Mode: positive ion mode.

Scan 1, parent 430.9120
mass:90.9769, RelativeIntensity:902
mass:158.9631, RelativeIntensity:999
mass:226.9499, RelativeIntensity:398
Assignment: Reads as inorganic or metal-containing ion. Eluted at 11.6 min.

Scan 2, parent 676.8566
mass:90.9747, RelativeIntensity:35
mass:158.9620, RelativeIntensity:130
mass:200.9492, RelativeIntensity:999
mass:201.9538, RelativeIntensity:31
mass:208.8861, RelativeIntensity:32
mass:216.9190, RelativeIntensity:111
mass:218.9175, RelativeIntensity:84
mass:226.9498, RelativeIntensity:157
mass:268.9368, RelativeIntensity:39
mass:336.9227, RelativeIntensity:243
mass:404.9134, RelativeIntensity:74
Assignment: Reads as inorganic or metal-containing ion. Eluted at 10.8 min.

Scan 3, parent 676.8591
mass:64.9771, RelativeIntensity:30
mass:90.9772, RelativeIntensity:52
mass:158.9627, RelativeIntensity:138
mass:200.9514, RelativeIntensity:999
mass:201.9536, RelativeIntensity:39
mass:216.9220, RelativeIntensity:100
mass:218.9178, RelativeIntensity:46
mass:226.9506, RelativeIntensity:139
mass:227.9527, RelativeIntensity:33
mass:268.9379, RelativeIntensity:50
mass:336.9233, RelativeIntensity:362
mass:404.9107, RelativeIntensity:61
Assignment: Reads as inorganic or metal-containing ion. Eluted at 11.4 min.

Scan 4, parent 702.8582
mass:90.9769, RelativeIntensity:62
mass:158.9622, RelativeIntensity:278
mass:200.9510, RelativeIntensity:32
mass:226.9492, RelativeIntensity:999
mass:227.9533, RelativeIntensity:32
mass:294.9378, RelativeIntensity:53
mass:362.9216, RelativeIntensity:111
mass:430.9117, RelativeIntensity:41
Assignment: Likely salt cluster ion: C7H14O21P2Na9+. Eluted at 11.1 min.

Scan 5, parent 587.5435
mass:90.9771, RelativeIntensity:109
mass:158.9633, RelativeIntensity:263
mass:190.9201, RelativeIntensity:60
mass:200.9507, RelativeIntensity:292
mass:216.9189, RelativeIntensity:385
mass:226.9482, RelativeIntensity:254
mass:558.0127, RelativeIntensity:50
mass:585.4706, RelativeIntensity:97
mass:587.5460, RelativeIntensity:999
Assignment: Reads as inorganic or metal-containing ion. Eluted at 11.1 min.

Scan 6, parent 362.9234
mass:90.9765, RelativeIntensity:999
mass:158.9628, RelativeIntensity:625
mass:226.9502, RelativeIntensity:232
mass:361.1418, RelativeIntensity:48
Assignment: Reads as inorganic or metal-containing ion. Eluted at 11.3 min.

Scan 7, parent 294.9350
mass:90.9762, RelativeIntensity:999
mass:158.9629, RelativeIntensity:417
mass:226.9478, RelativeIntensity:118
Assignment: Reads as inorganic or metal-containing ion. Eluted at 10.8 min.

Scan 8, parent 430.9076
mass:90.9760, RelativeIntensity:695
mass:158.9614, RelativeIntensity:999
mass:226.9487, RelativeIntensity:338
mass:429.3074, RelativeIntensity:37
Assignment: Reads as inorganic or metal-containing ion. Eluted at 10.6 min.

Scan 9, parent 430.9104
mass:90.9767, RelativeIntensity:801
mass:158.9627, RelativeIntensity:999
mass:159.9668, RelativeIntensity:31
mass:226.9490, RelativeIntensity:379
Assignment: Reads as inorganic or metal-containing ion. Eluted at 11.1 min.

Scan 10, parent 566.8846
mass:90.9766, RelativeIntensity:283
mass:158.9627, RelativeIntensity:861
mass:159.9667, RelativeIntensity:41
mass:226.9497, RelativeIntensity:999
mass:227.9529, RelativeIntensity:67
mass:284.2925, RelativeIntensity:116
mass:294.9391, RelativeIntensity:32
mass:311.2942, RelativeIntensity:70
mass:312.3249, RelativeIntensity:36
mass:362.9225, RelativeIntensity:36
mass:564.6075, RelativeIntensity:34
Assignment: Reads as inorganic or metal-containing ion. Eluted at 11.3 min.

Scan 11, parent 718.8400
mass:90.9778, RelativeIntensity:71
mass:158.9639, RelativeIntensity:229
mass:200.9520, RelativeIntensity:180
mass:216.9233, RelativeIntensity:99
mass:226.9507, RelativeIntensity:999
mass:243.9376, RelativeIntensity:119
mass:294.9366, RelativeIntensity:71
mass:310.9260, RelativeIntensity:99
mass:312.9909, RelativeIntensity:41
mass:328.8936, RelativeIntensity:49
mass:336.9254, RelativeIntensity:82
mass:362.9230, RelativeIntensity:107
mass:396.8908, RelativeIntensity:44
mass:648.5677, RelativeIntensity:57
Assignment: Formula candidates: C14H15BrCl2KN2O20+, score 0.60. The first would be C14H15BrCl2N2O20 as [M+K]+. Under C14H15BrCl2KN2O20+: main product ions: 216.9233 C5H2BrN2O3+, 200.9520 C2HO11+. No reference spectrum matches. Eluted at 11.6 min.

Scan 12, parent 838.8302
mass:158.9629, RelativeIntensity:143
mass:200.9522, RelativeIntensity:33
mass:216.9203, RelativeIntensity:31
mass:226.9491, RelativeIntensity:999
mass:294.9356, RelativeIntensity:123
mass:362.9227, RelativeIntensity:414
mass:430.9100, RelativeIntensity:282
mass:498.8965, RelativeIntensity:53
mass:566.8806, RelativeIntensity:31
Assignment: Likely salt cluster ion: C9H8O17F12P2Na7+. Eluted at 11.2 min.

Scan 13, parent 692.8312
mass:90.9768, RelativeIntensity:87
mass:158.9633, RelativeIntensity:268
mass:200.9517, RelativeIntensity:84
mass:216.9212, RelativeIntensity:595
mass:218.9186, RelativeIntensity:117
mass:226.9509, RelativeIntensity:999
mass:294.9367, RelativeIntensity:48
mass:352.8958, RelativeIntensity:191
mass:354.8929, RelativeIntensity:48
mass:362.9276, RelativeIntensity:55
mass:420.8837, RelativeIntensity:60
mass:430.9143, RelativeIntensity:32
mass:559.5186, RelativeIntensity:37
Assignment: Reads as inorganic or metal-containing ion. Eluted at 11.5 min.

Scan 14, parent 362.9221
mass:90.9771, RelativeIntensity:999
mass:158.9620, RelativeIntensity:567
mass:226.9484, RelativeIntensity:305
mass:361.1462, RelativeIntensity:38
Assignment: Reads as inorganic or metal-containing ion. Eluted at 10.8 min.

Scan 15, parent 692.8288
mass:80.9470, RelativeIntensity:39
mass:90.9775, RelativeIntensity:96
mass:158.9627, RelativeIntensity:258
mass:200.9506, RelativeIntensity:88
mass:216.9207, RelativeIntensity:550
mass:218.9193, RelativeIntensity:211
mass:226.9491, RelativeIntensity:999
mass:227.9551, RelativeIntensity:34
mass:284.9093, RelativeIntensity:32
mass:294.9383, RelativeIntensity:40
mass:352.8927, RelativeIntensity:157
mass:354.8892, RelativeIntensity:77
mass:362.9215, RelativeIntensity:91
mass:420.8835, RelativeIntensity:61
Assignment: Reads as inorganic or metal-containing ion. Eluted at 11.0 min.

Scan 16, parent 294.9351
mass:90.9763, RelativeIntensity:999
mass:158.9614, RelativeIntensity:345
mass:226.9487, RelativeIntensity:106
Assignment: Reads as inorganic or metal-containing ion. Eluted at 10.6 min.

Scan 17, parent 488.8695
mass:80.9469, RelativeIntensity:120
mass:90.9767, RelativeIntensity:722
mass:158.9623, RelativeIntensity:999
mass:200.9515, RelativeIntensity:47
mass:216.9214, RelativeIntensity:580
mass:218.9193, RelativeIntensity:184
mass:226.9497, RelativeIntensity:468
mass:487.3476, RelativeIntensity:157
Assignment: Reads as inorganic or metal-containing ion. Eluted at 11.2 min.

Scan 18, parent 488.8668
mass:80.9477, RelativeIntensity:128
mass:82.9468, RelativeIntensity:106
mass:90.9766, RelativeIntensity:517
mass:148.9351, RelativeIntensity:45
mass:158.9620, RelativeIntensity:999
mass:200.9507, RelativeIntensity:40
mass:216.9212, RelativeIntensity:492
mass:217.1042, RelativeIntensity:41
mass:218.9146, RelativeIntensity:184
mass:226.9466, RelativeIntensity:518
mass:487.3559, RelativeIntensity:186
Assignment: Reads as inorganic or metal-containing ion. Eluted at 10.7 min.

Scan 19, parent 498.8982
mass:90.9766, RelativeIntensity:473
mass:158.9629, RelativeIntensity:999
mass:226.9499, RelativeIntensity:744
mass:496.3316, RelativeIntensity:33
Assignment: Likely salt cluster ion: C7H3O10F6Na6+. Eluted at 11.4 min.

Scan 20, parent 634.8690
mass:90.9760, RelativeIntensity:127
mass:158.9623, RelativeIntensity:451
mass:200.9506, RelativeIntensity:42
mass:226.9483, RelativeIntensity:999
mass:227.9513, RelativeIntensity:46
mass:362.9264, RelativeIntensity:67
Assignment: Reads as inorganic or metal-containing ion. Eluted at 10.7 min.

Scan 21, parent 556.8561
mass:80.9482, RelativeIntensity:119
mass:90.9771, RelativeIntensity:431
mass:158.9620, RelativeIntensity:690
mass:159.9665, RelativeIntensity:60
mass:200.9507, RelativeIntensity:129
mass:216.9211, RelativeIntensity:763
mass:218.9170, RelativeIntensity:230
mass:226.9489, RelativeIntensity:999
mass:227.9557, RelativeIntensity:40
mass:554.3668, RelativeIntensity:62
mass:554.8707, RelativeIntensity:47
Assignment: Reads as inorganic or metal-containing ion. Eluted at 11.4 min.

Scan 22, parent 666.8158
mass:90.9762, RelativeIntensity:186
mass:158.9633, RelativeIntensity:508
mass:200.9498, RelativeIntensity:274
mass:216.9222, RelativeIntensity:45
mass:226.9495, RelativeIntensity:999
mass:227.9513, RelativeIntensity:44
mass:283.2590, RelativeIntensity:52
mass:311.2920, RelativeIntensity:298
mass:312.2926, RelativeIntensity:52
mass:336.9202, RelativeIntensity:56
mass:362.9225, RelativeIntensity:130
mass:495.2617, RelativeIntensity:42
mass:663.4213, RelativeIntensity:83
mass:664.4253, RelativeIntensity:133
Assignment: Reads as inorganic or metal-containing ion. Eluted at 11.3 min.

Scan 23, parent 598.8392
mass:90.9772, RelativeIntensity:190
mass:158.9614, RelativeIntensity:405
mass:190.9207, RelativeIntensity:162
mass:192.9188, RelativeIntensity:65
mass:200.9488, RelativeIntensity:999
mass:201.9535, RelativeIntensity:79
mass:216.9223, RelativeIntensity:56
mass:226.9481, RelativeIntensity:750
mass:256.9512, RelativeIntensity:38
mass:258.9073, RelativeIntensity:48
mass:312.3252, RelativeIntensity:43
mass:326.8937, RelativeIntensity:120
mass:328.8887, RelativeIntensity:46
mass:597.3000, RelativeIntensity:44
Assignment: Reads as inorganic or metal-containing ion. Eluted at 10.8 min.

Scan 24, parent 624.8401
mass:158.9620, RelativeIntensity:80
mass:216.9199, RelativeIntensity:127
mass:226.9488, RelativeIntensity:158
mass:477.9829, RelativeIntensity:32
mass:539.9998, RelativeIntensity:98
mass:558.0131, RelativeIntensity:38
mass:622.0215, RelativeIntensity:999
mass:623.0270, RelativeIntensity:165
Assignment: Reads as inorganic or metal-containing ion. This scan alone may not settle the call. Eluted at 10.9 min.

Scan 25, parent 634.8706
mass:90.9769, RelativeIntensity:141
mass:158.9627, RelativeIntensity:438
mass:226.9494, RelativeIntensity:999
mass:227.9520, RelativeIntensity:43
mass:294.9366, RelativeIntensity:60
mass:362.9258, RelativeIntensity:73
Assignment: Reads as inorganic or metal-containing ion. Eluted at 11.3 min.

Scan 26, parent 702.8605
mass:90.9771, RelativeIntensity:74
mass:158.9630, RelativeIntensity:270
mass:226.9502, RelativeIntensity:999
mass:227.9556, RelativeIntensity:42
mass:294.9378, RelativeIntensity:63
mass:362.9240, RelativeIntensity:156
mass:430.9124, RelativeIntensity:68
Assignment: Likely salt cluster ion: C7H14O21P2Na9+. This scan alone may not settle the call. Eluted at 11.7 min.

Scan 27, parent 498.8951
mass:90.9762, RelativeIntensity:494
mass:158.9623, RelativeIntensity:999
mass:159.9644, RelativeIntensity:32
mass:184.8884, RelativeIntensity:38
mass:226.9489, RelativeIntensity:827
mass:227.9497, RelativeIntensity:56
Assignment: Reads as inorganic or metal-containing ion. Eluted at 10.8 min.

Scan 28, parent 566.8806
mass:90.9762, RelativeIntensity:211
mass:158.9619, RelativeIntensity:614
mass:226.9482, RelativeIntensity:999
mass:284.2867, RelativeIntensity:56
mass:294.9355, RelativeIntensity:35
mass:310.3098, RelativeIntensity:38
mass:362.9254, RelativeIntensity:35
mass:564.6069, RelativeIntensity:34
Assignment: Reads as inorganic or metal-containing ion. Eluted at 10.7 min.

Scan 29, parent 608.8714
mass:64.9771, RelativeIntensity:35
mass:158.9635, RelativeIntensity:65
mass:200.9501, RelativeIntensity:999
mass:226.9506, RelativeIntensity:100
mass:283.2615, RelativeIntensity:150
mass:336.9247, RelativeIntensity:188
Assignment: Reads as inorganic or metal-containing ion. Eluted at 11.2 min.

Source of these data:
Source given for the study: Marine Sediment
MS platform: impact
Material: marine reef sediment
Extract: 50% methanol
Method: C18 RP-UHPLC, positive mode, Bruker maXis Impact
Study: SEED Sediment Samples Dec 2018
Accession: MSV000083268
